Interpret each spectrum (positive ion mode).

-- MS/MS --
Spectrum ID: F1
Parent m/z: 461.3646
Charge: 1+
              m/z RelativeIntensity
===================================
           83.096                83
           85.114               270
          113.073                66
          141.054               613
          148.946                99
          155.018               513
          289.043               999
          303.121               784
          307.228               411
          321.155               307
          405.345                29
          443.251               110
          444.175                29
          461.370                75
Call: Ion formula C29H49O4+; adduct and structure open. A better scan would help confirm this. Much of the strong signal is not assigned to this ion. Elutes at 3375 s.

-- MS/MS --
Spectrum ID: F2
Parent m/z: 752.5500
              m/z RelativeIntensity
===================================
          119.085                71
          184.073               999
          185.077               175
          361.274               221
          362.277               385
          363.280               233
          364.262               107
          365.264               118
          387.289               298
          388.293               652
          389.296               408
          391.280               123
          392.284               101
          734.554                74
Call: Small ions: 119.085 C9H11+. Elutes at 3276 s.

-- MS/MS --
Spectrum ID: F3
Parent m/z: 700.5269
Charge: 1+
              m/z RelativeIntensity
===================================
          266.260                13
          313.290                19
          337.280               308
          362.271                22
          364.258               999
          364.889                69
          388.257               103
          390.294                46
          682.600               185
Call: Ion formula C39H75NO7P+; adduct and structure open. Elutes at 3280 s.

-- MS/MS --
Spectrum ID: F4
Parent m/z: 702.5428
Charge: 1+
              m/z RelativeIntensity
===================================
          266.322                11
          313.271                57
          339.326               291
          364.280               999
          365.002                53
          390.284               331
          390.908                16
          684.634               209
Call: Ion formula probably C39H77NO7P+. A better scan would help confirm this. Elutes at 3412 s.

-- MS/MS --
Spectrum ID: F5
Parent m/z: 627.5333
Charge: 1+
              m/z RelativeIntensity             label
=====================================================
           91.055               311           C7H7+
           93.070               184           C7H9+
           95.086               490          C7H11+
           97.101               160          C7H13+
          105.070               262           C8H9+
          109.101               293          C8H13+
          119.086               352          C9H11+
          121.101               141          C9H13+
          123.117               148          C9H15+
          131.086               125         C10H11+
          133.101               265         C10H13+
          203.180               235         C15H23+
          341.305               999       C21H41O3+
          627.535               244       precursor
Call: Ion formula probably C41H71O4+. Elutes at 3346 s.

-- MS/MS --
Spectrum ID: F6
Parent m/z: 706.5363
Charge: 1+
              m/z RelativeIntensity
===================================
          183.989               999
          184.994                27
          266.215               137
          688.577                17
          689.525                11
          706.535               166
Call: Ion formula probably C38H77NO8P+. A better scan would help confirm this. Elutes at 3298 s.

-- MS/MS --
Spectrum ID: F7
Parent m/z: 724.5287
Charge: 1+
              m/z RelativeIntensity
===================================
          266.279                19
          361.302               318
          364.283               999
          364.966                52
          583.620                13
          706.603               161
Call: Ion formula C41H75NO7P+; adduct and structure open. A better scan would help confirm this. Elutes at 3246 s.

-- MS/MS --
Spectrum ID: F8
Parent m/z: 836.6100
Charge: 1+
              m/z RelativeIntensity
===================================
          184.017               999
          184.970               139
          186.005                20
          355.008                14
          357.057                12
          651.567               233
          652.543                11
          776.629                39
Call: Ion formula probably C44H86NO13+. A better scan would help confirm this. Elutes at 3350 s.

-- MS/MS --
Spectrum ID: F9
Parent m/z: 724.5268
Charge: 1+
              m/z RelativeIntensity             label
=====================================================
          266.283                16
          361.280               310
          361.964                16
          364.250               999      C21H34NO4+
          364.856                65
          544.598                13
          583.498                11
          600.569                40
          679.383                14
          706.562               162
Call: Ion formula probably C41H75NO7P+. Elutes at 3381 s.

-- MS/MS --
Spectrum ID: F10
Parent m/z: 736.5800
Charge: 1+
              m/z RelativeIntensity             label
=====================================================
          125.000                27
          184.073               999      C5H15NO4P+
          185.077               241
          186.078               103
Call: Tentatively the lipid PC O-32:0;O (C40H82NO8P, [M+H]+). Elutes at 3248 s.

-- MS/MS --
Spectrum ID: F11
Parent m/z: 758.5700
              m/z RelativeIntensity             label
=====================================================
          184.002               999       C3H7NO6P+
          185.016                22
          281.060                15
          496.406                14
          502.932                27
          573.607                16
          574.533                62
          575.549                36
          603.592                22
          617.672                14
          697.577                45
          698.529               472
          699.515               365
          740.689                35
Call: Tentatively the lipid PC 34:2 (C42H80NO8P, [M+H]+). A better scan would help confirm this. Elutes at 3381 s.

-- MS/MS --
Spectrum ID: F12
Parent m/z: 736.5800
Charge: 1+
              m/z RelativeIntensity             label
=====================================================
          125.000                31
          184.073               999      C5H15NO4P+
          185.077               245
          186.078               109
Call: Tentatively the lipid PC O-32:0;O (C40H82NO8P, [M+H]+). Elutes at 3376 s.

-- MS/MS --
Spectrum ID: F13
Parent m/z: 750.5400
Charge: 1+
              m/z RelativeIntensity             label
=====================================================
          184.007               188
          361.295                84
          364.261               663     C18H39NO4P+
          365.279               198
          366.278                80
          385.273                33
          386.283                67
          387.295               306       C28H37N+•
          390.290               358
          566.539                38
          609.582               999
          690.607               148
          691.543               117 C42H76O5P+ (loss of CHNO2)
          732.564               223
Call: Ion formula probably C43H77NO7P+. A better scan would help confirm this. Elutes at 3261 s.

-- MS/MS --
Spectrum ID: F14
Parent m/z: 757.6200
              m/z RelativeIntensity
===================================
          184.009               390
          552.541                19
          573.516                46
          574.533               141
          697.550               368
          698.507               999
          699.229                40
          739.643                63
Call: Ion formula C43H86N2O6P+; adduct and structure open. A better scan would help confirm this. Much of the strong signal is not assigned to this ion. Elutes at 3317 s.

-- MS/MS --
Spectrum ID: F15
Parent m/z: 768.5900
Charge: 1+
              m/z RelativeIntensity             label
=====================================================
          184.016               999       C7H7NO3P+
          184.990               143
          186.004                34
          480.464                10
          482.404                12
          526.345                20
          527.345                42
          528.340                33
          585.552                22
          627.571               176 C42H75O3+ (loss of C2H8NO4P)
          709.476               148
          768.583                25       precursor
Call: Ion C44H83NO7P+, likely [M+H]+ of C44H82NO7P; structure open. Elutes at 3247 s.

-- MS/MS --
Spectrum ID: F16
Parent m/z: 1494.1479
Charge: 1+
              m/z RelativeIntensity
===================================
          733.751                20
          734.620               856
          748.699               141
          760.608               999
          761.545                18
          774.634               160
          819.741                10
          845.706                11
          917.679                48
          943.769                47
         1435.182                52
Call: Ion formula probably C80H164N2NaO16P2+. This ion alone may not settle the call. Much of the strong signal is not assigned to this ion. Elutes at 3334 s.

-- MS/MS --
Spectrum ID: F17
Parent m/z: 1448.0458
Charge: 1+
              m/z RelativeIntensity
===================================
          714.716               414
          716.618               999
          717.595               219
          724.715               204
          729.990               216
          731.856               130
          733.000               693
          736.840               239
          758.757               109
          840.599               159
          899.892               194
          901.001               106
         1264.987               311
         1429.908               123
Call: Ion formula C82H149N2O14P2+; adduct and structure open. This ion alone may not settle the call. Much of the strong signal is not assigned to this ion. Elutes at 3255 s.

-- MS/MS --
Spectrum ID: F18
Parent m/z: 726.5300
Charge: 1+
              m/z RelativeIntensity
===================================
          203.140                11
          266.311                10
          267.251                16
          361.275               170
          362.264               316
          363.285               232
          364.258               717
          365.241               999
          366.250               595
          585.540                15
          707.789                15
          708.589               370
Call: Ion formula probably C41H75NO7P+. What was isolated is the M+2 isotope of that ion. Elutes at 3249 s.

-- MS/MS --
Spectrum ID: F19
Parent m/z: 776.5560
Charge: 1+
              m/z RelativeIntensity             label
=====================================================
          184.029               282       C8H9O3P+•
          361.269                29
          364.254               152
          387.305               363         C29H39+
          388.272                65
          390.292               999
          391.257                36
          392.328                37
          413.290                84
          416.268               159
          635.586               108
          716.550                70
          717.546                47
          758.629               350
Call: Ion C45H79NO7P+, likely [M+H]+ of C45H78NO7P; structure open. A better scan would help confirm this. Elutes at 3357 s.

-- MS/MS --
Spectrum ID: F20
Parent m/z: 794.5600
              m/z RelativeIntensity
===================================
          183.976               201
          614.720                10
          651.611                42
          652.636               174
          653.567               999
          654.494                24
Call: Ion formula probably C45H79NO8P+. Elutes at 3342 s.

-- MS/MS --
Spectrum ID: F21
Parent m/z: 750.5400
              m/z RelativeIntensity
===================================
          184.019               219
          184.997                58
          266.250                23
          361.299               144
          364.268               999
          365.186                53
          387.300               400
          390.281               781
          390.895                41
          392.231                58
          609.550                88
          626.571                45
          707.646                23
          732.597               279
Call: Ion formula C43H77NO7P+; adduct and structure open. A better scan would help confirm this. Elutes at 3387 s.

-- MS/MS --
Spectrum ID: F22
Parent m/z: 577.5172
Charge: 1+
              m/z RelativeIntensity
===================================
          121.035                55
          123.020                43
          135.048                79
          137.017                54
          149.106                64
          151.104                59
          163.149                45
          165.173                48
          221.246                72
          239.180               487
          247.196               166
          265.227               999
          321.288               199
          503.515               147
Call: Ion formula C37H69O4+; adduct and structure open. A better scan would help confirm this. Elutes at 3319 s.

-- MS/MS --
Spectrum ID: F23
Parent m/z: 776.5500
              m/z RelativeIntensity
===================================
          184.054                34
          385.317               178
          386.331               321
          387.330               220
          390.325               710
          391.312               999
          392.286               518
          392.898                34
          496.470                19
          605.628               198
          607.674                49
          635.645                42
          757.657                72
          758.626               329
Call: Ion formula probably C45H77NO7P+. What was isolated is the M+2 isotope of that ion. Elutes at 3226 s.

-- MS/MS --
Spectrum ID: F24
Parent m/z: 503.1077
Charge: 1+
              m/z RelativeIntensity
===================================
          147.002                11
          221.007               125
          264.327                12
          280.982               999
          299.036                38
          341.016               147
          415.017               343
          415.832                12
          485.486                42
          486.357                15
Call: Likely siloxane background ion. A better scan would help confirm this. Elutes at 3233 s.

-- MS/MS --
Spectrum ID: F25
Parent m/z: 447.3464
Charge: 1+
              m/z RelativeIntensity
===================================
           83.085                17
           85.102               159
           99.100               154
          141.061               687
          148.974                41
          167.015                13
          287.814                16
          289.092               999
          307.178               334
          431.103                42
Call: Ion formula probably C28H47O4+. A better scan would help confirm this. Much of the strong signal is not assigned to this ion. Elutes at 3412 s.

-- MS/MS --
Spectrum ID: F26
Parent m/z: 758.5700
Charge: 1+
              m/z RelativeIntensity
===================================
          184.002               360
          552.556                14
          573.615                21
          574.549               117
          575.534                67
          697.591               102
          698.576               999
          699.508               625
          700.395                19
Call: Ion formula probably C42H81NO8P+. A better scan would help confirm this. Elutes at 3272 s.

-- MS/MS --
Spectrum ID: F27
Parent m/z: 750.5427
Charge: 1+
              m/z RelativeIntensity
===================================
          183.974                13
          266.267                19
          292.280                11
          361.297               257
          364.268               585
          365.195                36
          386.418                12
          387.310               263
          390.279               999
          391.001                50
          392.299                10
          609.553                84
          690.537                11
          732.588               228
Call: Ion formula C43H77NO7P+; adduct and structure open. A better scan would help confirm this. Elutes at 3324 s.

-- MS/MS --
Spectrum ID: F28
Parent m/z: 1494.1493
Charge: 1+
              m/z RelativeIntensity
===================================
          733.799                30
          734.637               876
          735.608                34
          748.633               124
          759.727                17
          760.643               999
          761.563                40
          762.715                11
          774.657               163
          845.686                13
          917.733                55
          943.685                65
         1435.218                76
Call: Ion formula probably C80H164N2NaO16P2+. This ion alone may not settle the call. Much of the strong signal is not assigned to this ion. Elutes at 3396 s.

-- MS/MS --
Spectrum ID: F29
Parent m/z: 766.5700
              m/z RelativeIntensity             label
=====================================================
          184.003               999
          478.443                14
          480.364                28
          526.446               112
          625.558               713 C42H73O3+ (loss of C2H8NO4P)
          626.604                18
          706.546                35
          707.562                27
          748.406                20
Call: Ion formula probably C44H81NO7P+. A better scan would help confirm this. Elutes at 3276 s.

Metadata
Source: Mus musculus
Instrument: LTQ Orbitrap Velos
Preparation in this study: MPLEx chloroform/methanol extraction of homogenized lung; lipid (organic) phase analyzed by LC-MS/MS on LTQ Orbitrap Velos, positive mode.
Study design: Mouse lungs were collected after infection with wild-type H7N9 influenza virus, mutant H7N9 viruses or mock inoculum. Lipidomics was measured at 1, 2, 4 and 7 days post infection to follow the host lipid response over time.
Sample metadata: time: 2 days; material: lung; method: lipidomics LC-MS/MS positive mode, LTQ Orbitrap Velos
Dataset: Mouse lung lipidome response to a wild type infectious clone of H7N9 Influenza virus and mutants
